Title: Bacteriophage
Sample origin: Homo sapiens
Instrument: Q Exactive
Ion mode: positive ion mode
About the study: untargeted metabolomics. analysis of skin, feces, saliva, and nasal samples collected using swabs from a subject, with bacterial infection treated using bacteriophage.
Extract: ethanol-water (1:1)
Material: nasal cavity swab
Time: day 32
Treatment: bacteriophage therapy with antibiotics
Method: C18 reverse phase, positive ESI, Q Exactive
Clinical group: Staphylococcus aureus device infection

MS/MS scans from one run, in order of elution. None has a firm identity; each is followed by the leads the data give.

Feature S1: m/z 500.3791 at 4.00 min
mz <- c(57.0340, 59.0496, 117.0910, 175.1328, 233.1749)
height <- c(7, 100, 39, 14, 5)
annotation <- c("C3H5O+", "C3H7O+", "C6H13O2+", "C9H19O3+", "C12H25O4+")
Call: [M+NH4]+ of C24H50O9, probably PPG (8), CC(O)COC(C)COC(C)COC(C)COC(C)COC(C)COC(C)COC(C)CO. Likely class: Organooxygen compounds. (p = 0.72).
Structure candidates for C24H50O9 [M+NH4]+, most likely first: PPG (8), CC(O)COC(C)COC(C)COC(C)COC(C)COC(C)COC(C)COC(C)CO (0.72) | CC(O)COC(C)COC(C)COC(C)COCC(C)OCC(C)OCC(C)OCC(C)O (0.06) | none of these (0.22)

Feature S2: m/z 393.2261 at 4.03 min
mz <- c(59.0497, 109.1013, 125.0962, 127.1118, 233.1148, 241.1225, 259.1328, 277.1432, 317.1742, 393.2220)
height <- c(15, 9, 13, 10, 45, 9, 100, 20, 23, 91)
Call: Fragments with one fitting formula: 127.1118 C8H15O+, 125.0962 C8H13O+, 109.1013 C8H13+, 59.0497 C3H7O+.

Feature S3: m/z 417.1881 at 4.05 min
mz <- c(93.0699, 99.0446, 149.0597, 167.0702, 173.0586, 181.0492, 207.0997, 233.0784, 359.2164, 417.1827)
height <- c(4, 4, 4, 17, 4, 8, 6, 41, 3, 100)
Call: Fragments with one fitting formula: 93.0699 C7H9+.

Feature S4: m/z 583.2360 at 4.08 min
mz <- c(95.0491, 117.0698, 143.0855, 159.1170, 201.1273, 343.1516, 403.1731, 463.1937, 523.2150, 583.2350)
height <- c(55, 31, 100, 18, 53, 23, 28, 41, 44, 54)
annotation <- c("C6H7O+", "C9H9+", "C11H11+", "C12H15+", "C14H17O+", "C18H24NaO5+", "C20H28NaO7+", "C22H32NaO9+", "C24H36NaO11+ (C2H4O2 lost)", "precursor")
Call: Tentative composition C26H40NaO13+. (p = 0.74)

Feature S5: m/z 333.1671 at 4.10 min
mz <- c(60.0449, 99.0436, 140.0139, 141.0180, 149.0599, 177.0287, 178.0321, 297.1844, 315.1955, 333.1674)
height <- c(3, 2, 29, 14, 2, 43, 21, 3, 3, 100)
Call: Tentative composition C17H26NaO5+. This scan alone may not settle the call.

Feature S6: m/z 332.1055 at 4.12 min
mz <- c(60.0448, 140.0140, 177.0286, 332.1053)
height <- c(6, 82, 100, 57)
annotation <- c("C2H6NO+", NA, "C4H11NaO4P+", "precursor")
Call: Tentative composition C12H24NNaO4PS+. (p = 0.52)

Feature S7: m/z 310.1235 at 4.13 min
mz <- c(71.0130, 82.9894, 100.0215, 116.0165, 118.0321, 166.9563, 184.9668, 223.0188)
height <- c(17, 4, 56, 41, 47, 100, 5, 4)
annotation <- c(NA, "H4O3P+", "C4H6NS+", "C4H6NOS+", "C4H8NOS+", "C3H4O4PS+", NA, "C7H12O4PS+ (C5H13N lost)")
Call: Tentative composition C12H25NO4PS+. (p = 0.67).
Structure candidates for C12H24NO4PS [M+H]+, most likely first: CCCCOP(=O)(OCCCC)SC=CC(=O)NC (in silico) (0.13) | none of these (0.87)

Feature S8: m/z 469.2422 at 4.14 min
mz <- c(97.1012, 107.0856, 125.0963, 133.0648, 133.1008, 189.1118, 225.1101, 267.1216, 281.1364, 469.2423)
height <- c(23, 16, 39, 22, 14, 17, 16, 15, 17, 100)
annotation <- c("C7H13+", "C8H11+", "C8H13O+", "C9H9O+", "C10H13+", NA, NA, "C13H16N4NaO+", NA, "precursor")
Call: Tentative composition C23H34N4NaO5+. This spectrum alone may not be enough to confirm it. (p = 0.65)

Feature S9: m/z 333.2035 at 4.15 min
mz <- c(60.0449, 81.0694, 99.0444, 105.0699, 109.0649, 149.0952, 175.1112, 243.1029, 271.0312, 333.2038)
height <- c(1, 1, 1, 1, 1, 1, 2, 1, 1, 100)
annotation <- c(NA, "C6H9+", "C5H7O2+", "C8H9+", "C7H9O+", "C10H13O+", "C12H15O+", NA, NA, "precursor")
Call: Tentative composition C18H30NaO4+. This scan alone may not settle the call. (p = 0.73)

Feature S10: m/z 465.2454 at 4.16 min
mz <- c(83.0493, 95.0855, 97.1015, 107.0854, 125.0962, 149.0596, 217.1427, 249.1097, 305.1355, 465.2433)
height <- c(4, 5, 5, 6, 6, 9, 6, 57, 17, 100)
annotation <- c("C5H7O+", "C7H11+", "C7H13+", "C8H11+", "C8H13O+", "C9H9O2+", "C11H21O4+", "C12H18NaO4+", "C15H22NaO5+", "precursor")
Call: Tentative composition C23H38NaO8+. This scan alone may not settle the call. (p = 0.70)

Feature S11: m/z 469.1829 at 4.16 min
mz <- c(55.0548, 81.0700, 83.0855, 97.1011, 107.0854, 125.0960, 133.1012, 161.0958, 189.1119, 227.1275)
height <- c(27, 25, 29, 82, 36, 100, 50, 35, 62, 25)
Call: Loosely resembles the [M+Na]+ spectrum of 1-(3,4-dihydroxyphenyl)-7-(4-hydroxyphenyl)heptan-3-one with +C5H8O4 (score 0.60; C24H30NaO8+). Tentative formulas, best first: C19H34O11P+ 0.38; C24H30NaO8+ 0.14. Fragments with one fitting formula: 133.1012 C10H13+, 125.0960 C8H13O+, 107.0854 C8H11+, 97.1011 C7H13+, 83.0855 C6H11+, 81.0700 C6H9+.

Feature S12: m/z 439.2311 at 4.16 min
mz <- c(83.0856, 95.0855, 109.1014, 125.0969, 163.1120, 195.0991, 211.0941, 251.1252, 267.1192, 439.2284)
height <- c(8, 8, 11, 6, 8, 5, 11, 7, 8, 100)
annotation <- c("C6H11+", "C7H11+", "C8H13+", "C8H13O+", "C11H15O+", "C9H16NaO3+", "C9H16NaO4+", "C12H20NaO4+", NA, "precursor")
Call: Tentative composition C21H36NaO8+. This scan alone may not settle the call. (p = 0.71)

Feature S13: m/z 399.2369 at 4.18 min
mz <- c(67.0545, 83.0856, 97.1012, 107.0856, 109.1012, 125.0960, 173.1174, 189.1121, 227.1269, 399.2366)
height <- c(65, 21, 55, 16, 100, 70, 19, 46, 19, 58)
annotation <- c("C5H7+", "C6H11+", "C7H13+", "C8H11+", "C8H13+", "C8H13O+", "C9H17O3+", "C9H17O4+", "C12H19O4+", "precursor")
Call: Ion C21H35O7+, likely [M+H]+ of C21H34O7; structure open. (p = 0.72)

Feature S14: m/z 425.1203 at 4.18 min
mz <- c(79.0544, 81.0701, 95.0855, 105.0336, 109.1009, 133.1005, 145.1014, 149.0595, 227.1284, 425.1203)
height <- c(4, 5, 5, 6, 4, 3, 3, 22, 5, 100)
annotation <- c("C6H7+", "C6H9+", "C7H11+", "C7H5O+", "C8H13+", "C10H13+", "C11H13+", "C9H9O2+", NA, "precursor")
Call: Tentative composition C21H22NaO8+. (p = 0.74)

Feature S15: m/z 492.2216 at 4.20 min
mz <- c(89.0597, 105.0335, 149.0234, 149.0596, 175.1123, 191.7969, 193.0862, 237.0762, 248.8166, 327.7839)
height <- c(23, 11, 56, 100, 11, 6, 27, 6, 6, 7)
annotation <- c("C4H9O2+", "C7H5O+", "C8H5O3+", "C9H9O2+", "C12H15O+", NA, "C11H13O3+", "C12H13O5+", NA, NA)
Call: Ion C25H34NO9+, likely [M+NH4]+ of C25H30O9; structure open. (p = 0.78)

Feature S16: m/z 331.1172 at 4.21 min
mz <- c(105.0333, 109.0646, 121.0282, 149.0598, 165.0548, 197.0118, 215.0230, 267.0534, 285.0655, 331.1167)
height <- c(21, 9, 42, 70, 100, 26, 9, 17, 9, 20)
annotation <- c("C7H5O+", "C7H9O+", "C7H5O2+", "C9H9O2+", "C9H9O3+", NA, NA, NA, NA, "precursor")
Call: Tentative composition C18H19O6+. (p = 0.82).
Structure candidates for C18H18O6 [M+H]+, most likely first: O=C(OCCOCCOC(=O)c1ccc(O)cc1)c1ccccc1 (in silico) (0.09) | O=C(OCCOCCOC(=O)c1ccccc1O)c1ccccc1 (in silico) (0.08) | none of these (0.83)

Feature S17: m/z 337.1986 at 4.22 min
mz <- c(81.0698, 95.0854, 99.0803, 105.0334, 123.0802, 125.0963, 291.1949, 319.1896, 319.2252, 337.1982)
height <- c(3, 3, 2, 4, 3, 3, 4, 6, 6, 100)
annotation <- c("C6H9+", "C7H11+", "C6H11O+", "C7H5O+", "C8H11O+", "C8H13O+", NA, NA, NA, "precursor")
Call: Tentative composition C17H30NaO5+. This scan alone may not settle the call. (p = 0.76)

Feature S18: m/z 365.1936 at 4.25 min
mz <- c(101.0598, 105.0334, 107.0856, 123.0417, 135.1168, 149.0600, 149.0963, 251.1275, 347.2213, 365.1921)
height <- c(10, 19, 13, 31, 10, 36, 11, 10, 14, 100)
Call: Fragments with one fitting formula: 149.0963 C10H13O+, 135.1168 C10H15+, 107.0856 C8H11+, 101.0598 C5H9O2+.

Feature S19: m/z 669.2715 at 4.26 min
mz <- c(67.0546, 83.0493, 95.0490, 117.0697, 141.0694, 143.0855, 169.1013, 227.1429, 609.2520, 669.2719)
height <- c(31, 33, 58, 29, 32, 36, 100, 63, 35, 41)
annotation <- c("C5H7+", "C5H7O+", "C6H7O+", "C9H9+", "C11H9+", "C11H11+", "C13H13+", "C16H19O+", "C28H42NaO13+ (C2H4O2 lost)", "precursor")
Call: Ion C30H46NaO15+, likely [M+Na]+ of C30H46O15; structure open. Another ion of the same compound would help confirm this. (p = 0.85)

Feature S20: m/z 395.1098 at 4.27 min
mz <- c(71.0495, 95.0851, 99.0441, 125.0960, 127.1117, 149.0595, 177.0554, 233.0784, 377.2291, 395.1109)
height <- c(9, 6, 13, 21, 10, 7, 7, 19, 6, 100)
annotation <- c("C4H7O+", "C7H11+", "C5H7O2+", "C8H13O+", "C8H15O+", "C9H9O2+", "C10H9O3+", "C11H14NaO4+", NA, "precursor")
Call: Ion C20H20NaO7+, likely [M+Na]+ of C20H20O7; structure open. (p = 0.77)

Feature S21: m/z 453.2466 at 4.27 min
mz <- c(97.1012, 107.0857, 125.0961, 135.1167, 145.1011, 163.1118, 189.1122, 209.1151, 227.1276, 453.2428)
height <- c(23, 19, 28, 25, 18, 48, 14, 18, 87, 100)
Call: Possibly a dimer of the ion at 227.1276. Fragments with one fitting formula: 163.1118 C11H15O+, 145.1011 C11H13+, 135.1167 C10H15+, 125.0961 C8H13O+, 107.0857 C8H11+, 97.1012 C7H13+.

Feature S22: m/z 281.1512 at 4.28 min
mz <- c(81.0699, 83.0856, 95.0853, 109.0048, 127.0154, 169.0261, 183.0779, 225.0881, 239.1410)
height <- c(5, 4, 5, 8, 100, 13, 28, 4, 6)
annotation <- c("C6H9+", "C6H11+", "C7H11+", NA, "C7H4NaO+", "C9H6NaO2+", "C11H12NaO+ (C6H10O lost)", "C13H14NaO2+ (C4H8 lost)", "C15H20NaO+ (C2H2O lost)")
Call: Tentative composition C17H22NaO2+. Another ion of the same compound would help confirm this. (p = 0.86)

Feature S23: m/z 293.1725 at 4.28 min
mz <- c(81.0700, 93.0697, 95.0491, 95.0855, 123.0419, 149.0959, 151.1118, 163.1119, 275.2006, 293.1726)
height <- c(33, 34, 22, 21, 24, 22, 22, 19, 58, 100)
annotation <- c("C6H9+", "C7H9+", "C6H7O+", "C7H11+", "C5H8NaO2+", "C10H13O+", "C10H15O+", "C11H15O+", NA, "precursor")
Call: Ion C15H26NaO4+, likely [M+Na]+ of C15H26O4; structure open. (p = 0.74)

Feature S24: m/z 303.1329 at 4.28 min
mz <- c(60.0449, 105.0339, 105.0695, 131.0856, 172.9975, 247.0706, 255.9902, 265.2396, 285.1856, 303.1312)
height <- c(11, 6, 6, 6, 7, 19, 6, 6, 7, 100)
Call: Mass differences fit C4H8 to 247.0706. Fragments with one fitting formula: 131.0856 C10H11+, 105.0695 C8H9+, 60.0449 C2H6NO+.

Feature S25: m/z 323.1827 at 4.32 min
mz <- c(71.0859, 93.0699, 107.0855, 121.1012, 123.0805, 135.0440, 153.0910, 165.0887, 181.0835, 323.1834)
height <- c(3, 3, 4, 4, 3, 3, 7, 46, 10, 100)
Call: Tentative formulas, best first: C16H28NaO5+ 0.32. Fragments with one fitting formula: 153.0910 C9H13O2+, 123.0805 C8H11O+, 121.1012 C9H13+, 107.0855 C8H11+, 93.0699 C7H9+, 71.0859 C5H11+.

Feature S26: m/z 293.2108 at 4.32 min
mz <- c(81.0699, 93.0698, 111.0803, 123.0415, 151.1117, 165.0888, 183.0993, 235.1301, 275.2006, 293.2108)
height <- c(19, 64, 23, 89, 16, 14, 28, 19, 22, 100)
annotation <- c("C6H9+", "C7H9+", "C7H11O+", NA, "C10H15O+", NA, NA, NA, "C18H27O2+ (H2O lost)", "precursor")
Call: Ion formula C18H29O3+; adduct and structure open. (p = 1.00)

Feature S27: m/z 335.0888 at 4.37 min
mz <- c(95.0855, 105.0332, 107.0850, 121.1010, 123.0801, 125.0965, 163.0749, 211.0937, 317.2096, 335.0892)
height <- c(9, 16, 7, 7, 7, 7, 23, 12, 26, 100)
annotation <- c("C7H11+", "C7H5O+", "C8H11+", NA, "C8H11O+", NA, "C10H11O2+", NA, NA, "precursor")
Call: Ion formula C18H16NaO5+; adduct and structure open. Another ion of the same compound would help confirm this. (p = 0.97)

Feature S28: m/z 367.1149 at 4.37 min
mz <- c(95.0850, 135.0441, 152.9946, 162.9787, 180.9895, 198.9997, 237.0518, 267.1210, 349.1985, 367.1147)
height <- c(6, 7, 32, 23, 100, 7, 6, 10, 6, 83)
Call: Tentative formulas, best first: C14H24O9P+ 0.77; C16H24KO7+ 0.13. The first would be C14H23O9P as [M+H]+. Under C14H24O9P+: fragments: 237.0518 C8H14O6P+, 198.9997 C4H8O7P+, 180.9895 C4H6O6P+, 162.9787 C4H4O5P+, 152.9946 C3H6O5P+, 135.0441 C8H7O2+, 95.0850 C7H11+.

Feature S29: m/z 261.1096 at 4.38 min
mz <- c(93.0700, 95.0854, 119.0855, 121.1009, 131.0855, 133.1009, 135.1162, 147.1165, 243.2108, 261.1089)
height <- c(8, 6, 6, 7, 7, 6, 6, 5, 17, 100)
annotation <- c("C7H9+", "C7H11+", "C9H11+", "C9H13+", "C10H11+", "C10H13+", "C10H15+", "C11H15+", NA, "precursor")
Call: Ion C13H18NaO4+, likely [M+Na]+ of C13H18O4; structure open. (p = 0.75)

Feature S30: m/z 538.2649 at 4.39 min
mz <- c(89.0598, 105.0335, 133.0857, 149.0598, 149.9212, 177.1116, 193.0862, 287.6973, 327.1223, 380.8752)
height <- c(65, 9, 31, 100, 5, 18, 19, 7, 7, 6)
annotation <- c("C4H9O2+", "C7H5O+", "C6H13O3+", "C9H9O2+", NA, "C8H17O4+", "C11H13O3+", NA, NA, NA)
Call: Ion C27H40NO10+, likely [M+NH4]+ of C27H36O10; structure open. (p = 0.76)

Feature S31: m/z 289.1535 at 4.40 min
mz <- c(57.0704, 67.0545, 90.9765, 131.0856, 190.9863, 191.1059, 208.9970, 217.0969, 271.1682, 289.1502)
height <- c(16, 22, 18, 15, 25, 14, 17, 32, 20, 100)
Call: Fragments with one fitting formula: 131.0856 C10H11+, 67.0545 C5H7+, 57.0704 C4H9+.

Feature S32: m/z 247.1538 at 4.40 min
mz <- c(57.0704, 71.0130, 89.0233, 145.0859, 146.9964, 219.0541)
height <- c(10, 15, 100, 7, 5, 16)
annotation <- c("C4H9+", "C3H3O2+", "C3H5O3+", "C7H13O3+", NA, NA)
Call: Tentatively dibutyl (s)-malate, CCCCOC(=O)CC(O)C(=O)OCCCC (C12H22O5, [M+H]+). Likely class: Hydroxy acids and derivatives. (p = 0.56).
Structure candidates for C12H22O5 [M+H]+, most likely first: dibutyl (s)-malate, CCCCOC(=O)CC(O)C(=O)OCCCC (0.56) | none of these (0.44)

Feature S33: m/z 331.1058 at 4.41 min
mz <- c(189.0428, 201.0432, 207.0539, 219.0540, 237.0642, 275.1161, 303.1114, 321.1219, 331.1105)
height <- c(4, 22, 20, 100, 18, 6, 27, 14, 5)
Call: Likely metal adduct ion. (p = 0.88)

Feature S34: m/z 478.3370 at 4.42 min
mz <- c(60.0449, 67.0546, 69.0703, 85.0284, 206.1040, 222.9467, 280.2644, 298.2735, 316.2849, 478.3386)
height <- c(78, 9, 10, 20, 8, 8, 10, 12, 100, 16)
annotation <- c("C2H6NO+", "C5H7+", "C5H9+", "C4H5O2+", NA, NA, "C18H34NO+", "C18H36NO2+", "C18H38NO3+", "precursor")
Call: Tentatively the lipid HexCer 18:0;O2 (C24H47NO8, [M+H]+). (p = 0.59)
